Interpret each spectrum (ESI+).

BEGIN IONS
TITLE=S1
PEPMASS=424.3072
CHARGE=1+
81.0700 9 C6H9+
95.0855 10 C7H11+
107.0856 9 C8H11+
119.0856 6 C9H11+
133.1013 6 C10H13+
135.1169 7 C10H15+
145.1013 8 C11H13+
147.1169 9 C11H15+
157.1012 11 C12H13+
159.1167 13 C12H15+
175.1118 6 C12H15O+
211.1483 8 C16H19+
213.1674 6
317.2257 9
335.2363 25 C24H31O+ (H11NO4 lost)
353.2472 67 C24H33O2+ (H9NO3 lost)
354.2505 17
355.2626 22
371.2578 100 C24H35O3+ (2 H2O + NH3 lost)
372.2616 27
373.2722 11
389.2690 8 C24H37O4+ (H2O + NH3 lost)
END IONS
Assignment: C24H42NO5+; most likely C24H38O5 as [M+NH4]+. No structure assigned. Likely class: Steroids and steroid derivatives. This scan alone may not settle the call. (p = 0.93). Eluted at 3.7 min.
Possible structures for C24H38O5 [M+NH4]+ (probability): 3-Dehydrocholic acid, CC(CCC(=O)O)C1CCC2C3C(O)CC4CC(=O)CCC4(C)C3CC(O)C12C, p=13% | 3alpha,9alpha-Dihydroxy-11-oxo-5beta-cholan-24-oic Acid, CC(CCC(=O)O)C1CCC2C3CCC4CC(O)CCC4(C)C3(O)C(=O)CC12C, p=7% | CC(CCC(=O)O)C1CCC2C3C(CCC12C)C1(C)CCC(O)CC1(O)C3C=O, p=4% | CC(CCC(=O)O)C1CCC2C3OC(=O)CC4CC(O)CCC4(C)C3CCC12C, p=4% | none of these, p=72%

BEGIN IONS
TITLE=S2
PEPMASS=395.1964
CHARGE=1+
96.0807 1
120.0809 7 C8H10N+
121.0894 2
124.0758 17 C7H10NO+
125.0791 1
198.0912 4 C13H12NO+ (C10H15NO3 lost)
212.1070 6 C14H14NO+ (C9H13NO3 lost)
213.1102 1
226.1225 8 C15H16NO+ (C8H11NO3 lost)
227.1270 2
254.1169 3
255.0887 1
270.1118 5 C16H16NO3+ (C7H11NO lost)
271.1196 100 C16H17NO3+•
272.1264 77 C16H18NO3+ (C7H9NO lost)
273.1303 13
395.1964 43 precursor
END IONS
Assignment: Tentative composition C23H27N2O4+. (p = 0.81). Eluted at 3.7 min.

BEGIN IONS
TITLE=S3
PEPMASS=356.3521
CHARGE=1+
55.0547 1 C4H7+
58.0656 1 C3H8N+
69.0701 1 C5H9+
81.0699 1 C6H9+
83.0856 1 C6H11+
95.0854 1 C7H11+
97.1011 1 C7H13+
184.2059 1 C12H26N+ (C10H20O2 lost)
200.2010 5 C12H26NO+ (C10H20O lost)
201.2043 1
202.2167 3 C12H28NO+ (C10H18O lost)
356.3519 100 precursor
END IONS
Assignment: Tentative composition C22H46NO2+. (p = 0.71). Eluted at 3.7 min.

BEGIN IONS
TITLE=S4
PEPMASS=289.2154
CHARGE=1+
81.0699 39 C6H9+
93.0699 46 C7H9+ (C12H20O2 lost)
95.0855 40 C7H11+ (C12H18O2 lost)
105.0700 46 C8H9+ (C11H20O2 lost)
107.0856 31 C8H11+ (C11H18O2 lost)
109.1014 30 C8H13+ (C11H16O2 lost)
111.1182 34
119.0856 38 C9H11+ (C10H18O2 lost)
133.1014 35 C10H13+ (C9H16O2 lost)
145.1013 36 C11H13+ (C8H16O2 lost)
147.1168 64 C11H15+ (C8H14O2 lost)
149.1325 32 C11H17+ (C8H12O2 lost)
159.1170 37 C12H15+ (C7H14O2 lost)
166.0862 63
189.1276 100 C13H17O+ (C6H12O lost)
201.1276 57 C14H17O+ (C5H12O lost)
207.1380 51 C13H19O2+ (C6H10 lost)
229.1949 36 C17H25+ (C2H4O2 lost)
253.1955 32 C19H25+ (2 H2O lost)
255.2102 43
271.2098 57
289.2155 57 precursor
END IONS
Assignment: Composition C19H29O2+; not identified further. This scan alone may not settle the call. (p = 0.97). Eluted at 3.8 min.

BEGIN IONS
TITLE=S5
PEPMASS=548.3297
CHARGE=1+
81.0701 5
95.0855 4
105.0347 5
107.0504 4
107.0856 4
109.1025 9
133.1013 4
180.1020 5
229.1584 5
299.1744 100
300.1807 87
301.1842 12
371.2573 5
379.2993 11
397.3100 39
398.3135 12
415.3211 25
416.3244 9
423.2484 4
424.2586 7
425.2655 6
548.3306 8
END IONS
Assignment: Tentative composition C32H43N4O4+. The selected precursor is its M+1 isotope peak. (p = 0.69). Eluted at 3.7 min.

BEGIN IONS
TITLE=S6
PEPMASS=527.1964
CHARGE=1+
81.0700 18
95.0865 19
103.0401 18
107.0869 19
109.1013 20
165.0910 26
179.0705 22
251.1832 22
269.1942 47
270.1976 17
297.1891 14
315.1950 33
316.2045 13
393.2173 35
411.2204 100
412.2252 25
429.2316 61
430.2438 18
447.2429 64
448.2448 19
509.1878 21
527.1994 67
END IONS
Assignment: Mass differences fit H2O to 509.1878, SO3 to 447.2429. By mass alone: 109.1013 C8H13+, 95.0865 C7H11+, 81.0700 C6H9+. Eluted at 3.8 min.

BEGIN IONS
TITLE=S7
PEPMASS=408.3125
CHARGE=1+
81.0700 5 C6H9+
95.0855 5 C7H11+
105.0700 4 C8H9+
107.0855 5 C8H11+
119.0856 4 C9H11+
121.1012 4
133.1013 4 C10H13+
145.1013 6 C11H13+
147.1170 4 C11H15+
159.1168 8 C12H15+
199.1484 5 C15H19+
213.1639 9 C16H21+ (C8H21NO4 lost)
227.1790 5
241.1949 5
245.1532 4
313.2149 4 C21H29O2+ (C3H13NO2 lost)
319.2412 4
337.2520 6 C24H33O+ (H9NO3 lost)
355.2630 100 C24H35O2+ (2 H2O + NH3 lost)
356.2664 32
373.2734 29 C24H37O3+ (H2O + NH3 lost)
374.2770 9
END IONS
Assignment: [M+NH4]+ of C24H38O4; a weak lead is 7alpha-hydroxy-3-oxo-5beta-cholan-24-oate, CC(CCC(=O)O)C1CCC2C3C(O)CC4CC(=O)CCC4(C)C3CCC12C or something close to it. (p = 0.69). Eluted at 3.8 min.
Possible structures for C24H38O4 [M+NH4]+ (probability): Apocholic acid, CC(CCC(=O)O)C1CCC2=C3CCC4CC(O)CCC4(C)C3CC(O)C21C, p=30% | 7alpha-hydroxy-3-oxo-5beta-cholan-24-oate, CC(CCC(=O)O)C1CCC2C3C(O)CC4CC(=O)CCC4(C)C3CCC12C, p=12% | none of these, p=58%

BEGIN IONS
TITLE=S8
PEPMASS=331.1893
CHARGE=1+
60.0448 30
81.0700 26 C6H9+
93.0699 35 C7H9+
95.0855 41 C7H11+
107.0504 23 C7H7O+
107.0856 27 C8H11+
109.1013 27 C8H13+
121.1027 32
133.1013 25 C10H13+ (C10H14O4 lost)
137.0599 53 C8H9O2+ (C12H18O2 lost)
147.1190 36
159.1169 26 C12H15+ (C8H12O4 lost)
167.0703 51 C9H11O3+ (C11H16O lost)
185.1328 31 C14H17+ (C6H10O4 lost)
193.1256 22
253.1946 42 C19H25+ (CH2O4 lost)
269.1894 35 C19H25O+ (CH2O3 lost)
271.2051 82
287.1996 37 C19H27O2+ (CO2 lost)
289.2154 100
299.2000 22
317.2168 21
END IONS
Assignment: Tentative composition C20H27O4+. (p = 0.63). Eluted at 3.8 min.

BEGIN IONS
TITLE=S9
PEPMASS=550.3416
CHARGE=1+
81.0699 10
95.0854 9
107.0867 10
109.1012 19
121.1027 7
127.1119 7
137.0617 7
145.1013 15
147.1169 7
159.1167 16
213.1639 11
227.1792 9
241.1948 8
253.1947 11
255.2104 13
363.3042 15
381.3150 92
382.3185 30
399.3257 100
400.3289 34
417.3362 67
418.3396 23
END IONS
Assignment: C27H52NO8S+; most likely C27H48O8S as [M+NH4]+. No structure assigned. Eluted at 3.9 min.

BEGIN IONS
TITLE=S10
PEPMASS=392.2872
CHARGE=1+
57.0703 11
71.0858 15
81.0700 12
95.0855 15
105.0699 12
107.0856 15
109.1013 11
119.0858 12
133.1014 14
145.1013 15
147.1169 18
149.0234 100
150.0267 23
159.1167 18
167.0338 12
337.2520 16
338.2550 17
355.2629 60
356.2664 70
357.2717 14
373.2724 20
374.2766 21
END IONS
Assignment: Composition C24H39O4+; not identified further. Likely class: Steroids and steroid derivatives. The selected precursor is its M+1 isotope peak. (p = 0.97). Eluted at 3.8 min.

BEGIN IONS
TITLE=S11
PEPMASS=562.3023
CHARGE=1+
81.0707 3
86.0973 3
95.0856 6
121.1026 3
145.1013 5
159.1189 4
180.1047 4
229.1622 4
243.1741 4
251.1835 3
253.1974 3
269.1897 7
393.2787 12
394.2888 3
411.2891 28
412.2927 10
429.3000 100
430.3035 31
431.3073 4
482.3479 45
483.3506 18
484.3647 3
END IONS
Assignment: Tentative composition C27H48NO9S+. This scan alone may not settle the call. Eluted at 3.8 min.

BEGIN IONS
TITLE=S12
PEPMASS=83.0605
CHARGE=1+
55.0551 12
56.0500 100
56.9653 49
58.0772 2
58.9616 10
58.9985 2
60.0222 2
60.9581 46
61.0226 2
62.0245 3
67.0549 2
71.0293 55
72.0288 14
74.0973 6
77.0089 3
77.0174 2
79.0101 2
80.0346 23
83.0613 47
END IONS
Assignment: Composition C4H7N2+; not identified further. This scan alone may not settle the call. Much of the strong signal is not assigned to this ion. Eluted at 3.9 min.

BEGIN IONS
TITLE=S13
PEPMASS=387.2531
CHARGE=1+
95.0855 25 C7H11+
107.0855 25 C8H11+
119.0857 22 C9H11+
145.1011 24 C11H13+
157.1011 22 C12H13+
159.1168 22 C12H15+
171.1191 21
199.1484 25 C15H19+ (C9H16O4 lost)
209.1325 50 C16H17+ (C8H18O4 lost)
211.1484 18 C16H19+ (C8H16O4 lost)
213.1671 25
227.1428 32 C16H19O+ (C8H16O3 lost)
229.1588 19 C16H21O+ (C8H14O3 lost)
323.2364 49 C23H31O+ (CH2O2 + H2O lost)
333.2205 33 C24H29O+ (3 H2O lost)
351.2315 65 C24H31O2+ (2 H2O lost)
352.2346 24
353.2468 66
369.2421 62 C24H33O3+ (H2O lost)
370.2464 22
371.2576 36
387.2529 100 precursor
END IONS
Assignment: Composition C24H35O4+; not identified further. Likely class: Steroids and steroid derivatives. (p = 1.00). Eluted at 3.9 min.

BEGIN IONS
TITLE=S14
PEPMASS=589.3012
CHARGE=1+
137.0600 4 C8H9O2+
299.1380 50 C17H19N2O3+
301.1534 9 C17H21N2O3+
333.1826 22
334.1866 6
343.1649 11 C19H23N2O4+
346.1910 39 C22H24N3O+
347.1946 11
348.2066 44 C22H26N3O+
349.2098 11
392.1965 15 C23H26N3O3+ (C10H15NO3 lost)
405.2042 10
406.2119 29 C24H28N3O3+ (C9H13NO3 lost)
407.2145 8
421.2357 16
422.2393 5
447.2151 6 C28H31O5+ (C5H10N4O lost)
464.2182 100 C26H30N3O5+ (C7H11NO lost)
465.2239 76 C28H33O6+ (C5H8N4 lost)
466.2321 63 C26H32N3O5+ (C7H9NO lost)
467.2350 5
589.3014 37 precursor
END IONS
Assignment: C33H41N4O6+; most likely C33H40N4O6 as [M+H]+. No structure assigned. Likely class: Tetrapyrroles and derivatives. (p = 0.86). Eluted at 3.8 min.
Possible structures for C33H40N4O6 [M+H]+ (probability): CC=C1C(=CC2=NC(=Cc3[nH]c(CC4NC(=O)C(CC)=C4C)c(C)c3CCC(=O)O)C(CCC(=O)O)=C2C)NC(=O)C1C (in silico), p=13% | none of these, p=87%

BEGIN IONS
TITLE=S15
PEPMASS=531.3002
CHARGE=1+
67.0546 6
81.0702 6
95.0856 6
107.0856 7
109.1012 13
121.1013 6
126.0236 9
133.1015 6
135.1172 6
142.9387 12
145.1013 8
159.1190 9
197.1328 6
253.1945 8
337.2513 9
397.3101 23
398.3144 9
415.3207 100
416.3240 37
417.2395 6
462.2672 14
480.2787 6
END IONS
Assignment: C27H47O8S+; most likely C27H46O8S as [M+H]+. No structure assigned. Eluted at 3.8 min.

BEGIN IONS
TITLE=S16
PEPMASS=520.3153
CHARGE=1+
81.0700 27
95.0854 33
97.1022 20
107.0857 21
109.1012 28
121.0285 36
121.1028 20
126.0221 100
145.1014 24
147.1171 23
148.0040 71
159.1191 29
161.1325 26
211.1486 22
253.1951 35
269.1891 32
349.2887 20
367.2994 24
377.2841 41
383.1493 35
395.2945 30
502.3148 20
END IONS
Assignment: By mass alone: 161.1325 C12H17+, 147.1171 C11H15+, 145.1014 C11H13+, 109.1012 C8H13+, 107.0857 C8H11+, 97.1022 C7H13+, 95.0854 C7H11+, 81.0700 C6H9+. Eluted at 3.8 min.

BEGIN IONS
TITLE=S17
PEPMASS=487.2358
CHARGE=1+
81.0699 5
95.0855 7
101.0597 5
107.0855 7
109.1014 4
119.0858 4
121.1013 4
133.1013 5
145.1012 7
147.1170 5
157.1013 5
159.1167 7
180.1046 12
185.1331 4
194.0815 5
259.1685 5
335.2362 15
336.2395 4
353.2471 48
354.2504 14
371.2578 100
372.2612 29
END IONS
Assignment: Tentative composition C24H39O8S+. This scan alone may not settle the call. Much of the strong signal is not assigned to this ion. Eluted at 3.7 min.

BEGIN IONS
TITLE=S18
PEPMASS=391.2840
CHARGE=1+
71.0858 12 C5H11+
81.0700 16 C6H9+
95.0855 13 C7H11+
105.0699 11 C8H9+
107.0492 11 C7H7O+
107.0855 17 C8H11+
119.0857 11 C9H11+
121.1012 11 C9H13+
133.1013 15 C10H13+
135.1170 15 C10H15+
145.1012 15 C11H13+
147.1169 21 C11H15+
149.0233 72 C8H5O3+
159.1168 16 C12H15+
161.1324 18 C12H17+
213.1637 12 C16H21+ (C8H18O4 lost)
309.2566 17 C23H33+ (CH6O4 lost)
319.2419 10 C24H31+ (H8O4 lost)
337.2518 24 C24H33O+ (3 H2O lost)
355.2629 100 C24H35O2+ (2 H2O lost)
356.2663 31
373.2735 29 C24H37O3+ (H2O lost)
END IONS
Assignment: [M+H-H2O]+ of C24H40O5; a weak lead is cholic acid, CC(CCC(=O)O)C1CCC2C3C(O)CC4CC(O)CCC4(C)C3CC(O)C12C or something close to it. Likely class: Steroids and steroid derivatives. (p = 0.61). Eluted at 3.8 min.
Possible structures (probability): 3alpha,12beta-Dihydroxy-5beta-chol-9(11)-en-24-oic Acid, CC(CCC(=O)O)C1CCC2C3CCC4CC(O)CCC4(C)C3=CC(O)C12C as [M+H]+, p=14% | 3beta-Hydroxy-11-oxo-5beta-cholan-24-oic Acid, CC(CCC(=O)O)C1CCC2C3CCC4CC(O)CCC4(C)C3C(=O)CC12C as [M+H]+, p=4% | CC(CCC(=O)O)C1CCC2C3C(O)CC4CC(O)CCC4(C)C3C(O)CC12C as [M+H-H2O]+, p=4% | cholic acid, CC(CCC(=O)O)C1CCC2C3C(O)CC4CC(O)CCC4(C)C3CC(O)C12C as [M+H-H2O]+, p=3% | none of these, p=75%

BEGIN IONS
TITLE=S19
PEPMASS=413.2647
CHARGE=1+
67.0545 3 C5H7+
81.0700 7 C6H9+
93.0699 4 C7H9+
95.0855 5 C7H11+
107.0855 5 C8H11+
109.1012 10 C8H13+
119.0870 3
121.1028 3
133.1030 4
145.1012 5 C11H13+
147.1170 3 C11H15+
157.1032 4
159.1190 8
171.1169 3 C13H15+
173.1328 3 C13H17+
197.1326 3 C15H17+
253.1951 4 C19H25+ (C5H13NaO4 lost)
271.2058 4 C19H27O+ (C5H11NaO3 lost)
288.1221 6
379.2992 7
397.3102 24
413.2659 100 precursor
END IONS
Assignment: C24H38NaO4+; most likely C24H38O4 as [M+Na]+. No structure assigned. Likely class: Steroids and steroid derivatives. (p = 0.83). Eluted at 3.8 min.
Possible structures for C24H38O4 [M+Na]+ (probability): Apocholic acid, CC(CCC(=O)O)C1CCC2=C3CCC4CC(O)CCC4(C)C3CC(O)C21C, p=18% | CC(CCC(=O)O)C1CCC2C3CC(=O)C4CC(O)CCC4(C)C3CCC12C, p=10% | 3a,7k-chenodeoxy-cholic-acid, CC(CCC(=O)O)C1CCC2C3C(=O)CC4CC(O)CCC4(C)C3CCC12C, p=8% | 3beta-Hydroxy-11-oxo-5beta-cholan-24-oic Acid, CC(CCC(=O)O)C1CCC2C3CCC4CC(O)CCC4(C)C3C(=O)CC12C, p=3% | none of these, p=61%

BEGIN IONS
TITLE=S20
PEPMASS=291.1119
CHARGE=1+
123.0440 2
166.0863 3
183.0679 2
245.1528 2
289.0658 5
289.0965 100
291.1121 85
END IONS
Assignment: Formula candidates: C18H15N2O2+, score 0.70. The first would be C18H14N2O2 as [M+H]+. Eluted at 3.8 min.

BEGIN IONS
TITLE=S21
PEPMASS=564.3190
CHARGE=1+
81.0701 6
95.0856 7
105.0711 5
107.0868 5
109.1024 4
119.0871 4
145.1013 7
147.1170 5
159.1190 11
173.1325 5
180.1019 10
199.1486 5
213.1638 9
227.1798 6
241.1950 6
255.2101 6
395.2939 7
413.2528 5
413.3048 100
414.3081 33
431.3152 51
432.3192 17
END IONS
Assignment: C27H50NO9S+; most likely C27H46O9S as [M+NH4]+. No structure assigned. Eluted at 3.9 min.

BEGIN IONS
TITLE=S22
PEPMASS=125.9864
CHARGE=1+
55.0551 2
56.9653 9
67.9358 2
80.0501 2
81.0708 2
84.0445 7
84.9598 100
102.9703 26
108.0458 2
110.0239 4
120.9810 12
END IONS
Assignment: Likely calcium adduct ion: CaC3H4NO2+. (p = 0.65). Eluted at 3.8 min.

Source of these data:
Sample origin: Mus musculus
MS platform: Q-Exactive
Preparation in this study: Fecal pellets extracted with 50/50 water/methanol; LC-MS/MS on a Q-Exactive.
This injection: medium: high-fat diet; setting: In chamber; treatment: intermittent hypoxia (IHH); cage: 2; time: collection 4; dose: 8 weeks; material: feces; latitude and longitude as deposited: 32.84 N, 117.26 W; extract: 50/50 water/methanol; genotype: LDLR knockout
Project: Mouse Fecal Metabolites
